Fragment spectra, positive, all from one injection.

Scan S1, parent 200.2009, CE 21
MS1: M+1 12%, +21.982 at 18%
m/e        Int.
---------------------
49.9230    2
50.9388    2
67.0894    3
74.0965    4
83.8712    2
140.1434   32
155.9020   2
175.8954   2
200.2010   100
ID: C12H26NO+; most likely C12H25NO as [M+H]+. No structure assigned. This scan alone may not settle the call. RT 24.6 min.

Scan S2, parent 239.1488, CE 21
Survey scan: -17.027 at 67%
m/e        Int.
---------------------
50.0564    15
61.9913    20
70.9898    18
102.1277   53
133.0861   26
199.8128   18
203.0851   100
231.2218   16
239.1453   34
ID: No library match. No confident formula. RT 24.4 min.

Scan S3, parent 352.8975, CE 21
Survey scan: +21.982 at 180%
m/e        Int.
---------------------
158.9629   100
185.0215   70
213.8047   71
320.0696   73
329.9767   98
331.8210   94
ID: Likely inorganic or metal-containing ion. RT 24.2 min.

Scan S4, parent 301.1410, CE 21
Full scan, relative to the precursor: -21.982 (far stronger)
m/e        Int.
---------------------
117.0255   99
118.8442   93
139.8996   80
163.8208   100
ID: Best ion formula, uncertain: C16H22NaO4+. This ion alone may not settle the call. Much of the strong signal is not assigned to this ion. RT 24.0 min.

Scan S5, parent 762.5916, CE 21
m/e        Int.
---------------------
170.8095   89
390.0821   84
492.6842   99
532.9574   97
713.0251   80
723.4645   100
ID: Best ion formula, uncertain: C42H83NO8P+. The selected precursor is its M+2 isotope peak. RT 23.4 min.

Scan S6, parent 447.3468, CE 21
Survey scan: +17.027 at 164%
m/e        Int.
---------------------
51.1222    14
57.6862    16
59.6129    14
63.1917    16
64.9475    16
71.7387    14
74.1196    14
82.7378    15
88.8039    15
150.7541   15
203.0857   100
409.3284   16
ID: Best ion formula, uncertain: C28H47O4+. Much of the strong signal is not assigned to this ion. RT 25.0 min.

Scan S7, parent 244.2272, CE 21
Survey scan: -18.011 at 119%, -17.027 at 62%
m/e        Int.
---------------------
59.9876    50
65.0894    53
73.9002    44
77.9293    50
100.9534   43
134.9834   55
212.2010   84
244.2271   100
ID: Best ion formula, uncertain: C14H30NO2+. This ion alone may not settle the call. Much of the strong signal is not assigned to this ion. RT 23.9 min.

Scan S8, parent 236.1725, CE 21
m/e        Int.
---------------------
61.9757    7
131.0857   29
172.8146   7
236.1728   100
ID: Best ion formula, uncertain: C15H23O2+. The selected precursor is its M+1 isotope peak. RT 24.6 min.

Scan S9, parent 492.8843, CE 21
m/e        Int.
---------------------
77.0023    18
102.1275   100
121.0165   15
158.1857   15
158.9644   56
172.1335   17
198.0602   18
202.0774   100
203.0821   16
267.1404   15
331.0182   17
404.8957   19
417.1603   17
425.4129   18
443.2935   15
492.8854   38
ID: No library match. No confident formula. The spectrum may be mixed. RT 24.7 min.

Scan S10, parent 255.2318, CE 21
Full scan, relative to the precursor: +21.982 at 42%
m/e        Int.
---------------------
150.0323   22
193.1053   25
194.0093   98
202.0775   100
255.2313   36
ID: Best ion formula, uncertain: C16H31O2+. Much of the strong signal is not assigned to this ion. RT 24.6 min.

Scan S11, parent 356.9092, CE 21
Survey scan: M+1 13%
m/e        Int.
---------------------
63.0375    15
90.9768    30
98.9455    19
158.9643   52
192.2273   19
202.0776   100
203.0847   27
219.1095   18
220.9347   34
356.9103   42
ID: Likely inorganic or metal-containing ion. RT 23.4 min.

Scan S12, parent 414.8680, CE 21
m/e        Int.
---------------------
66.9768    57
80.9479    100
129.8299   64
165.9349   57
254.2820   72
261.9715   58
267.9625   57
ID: Likely inorganic or metal-containing ion. RT 23.9 min.

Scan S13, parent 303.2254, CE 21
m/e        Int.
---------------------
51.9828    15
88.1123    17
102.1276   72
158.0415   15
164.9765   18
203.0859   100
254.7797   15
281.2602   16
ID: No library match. No confident formula. RT 23.8 min.

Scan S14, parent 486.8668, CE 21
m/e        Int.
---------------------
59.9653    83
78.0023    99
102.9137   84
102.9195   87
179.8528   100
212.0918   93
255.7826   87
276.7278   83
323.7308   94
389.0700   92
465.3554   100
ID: Likely inorganic or metal-containing ion. RT 24.3 min.

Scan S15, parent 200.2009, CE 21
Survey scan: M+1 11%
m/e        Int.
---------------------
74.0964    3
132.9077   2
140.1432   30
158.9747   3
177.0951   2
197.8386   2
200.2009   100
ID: C12H26NO+; most likely C12H25NO as [M+H]+. No structure assigned. RT 23.5 min.

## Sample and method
Sample origin: Homo sapiens; human cytomegalovirus
Mass spectrometer: Thermo Orbitrap Exploris 240
Strain: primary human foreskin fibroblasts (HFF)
Method: positive mode, reversed phase C18
Time: 72 hours post infection
Material: cultured primary fibroblast cells
Treatment: HCMV infection with vehicle (water)
Sample metadata: chromatography: Reversed phase; Phenomenex Kinetex C18 (100 x 2.1mm,2.6um)
Title: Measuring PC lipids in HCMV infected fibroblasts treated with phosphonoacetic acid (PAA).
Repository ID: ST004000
